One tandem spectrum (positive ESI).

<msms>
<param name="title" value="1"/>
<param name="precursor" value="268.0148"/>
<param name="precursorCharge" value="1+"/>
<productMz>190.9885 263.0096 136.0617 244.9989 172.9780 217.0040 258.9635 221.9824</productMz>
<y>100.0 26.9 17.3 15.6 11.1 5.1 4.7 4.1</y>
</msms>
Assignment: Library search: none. Formula: undetermined. Elutes at 19 s.

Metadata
Source given for the study: environmental samples
MS platform: Q Exactive
Method: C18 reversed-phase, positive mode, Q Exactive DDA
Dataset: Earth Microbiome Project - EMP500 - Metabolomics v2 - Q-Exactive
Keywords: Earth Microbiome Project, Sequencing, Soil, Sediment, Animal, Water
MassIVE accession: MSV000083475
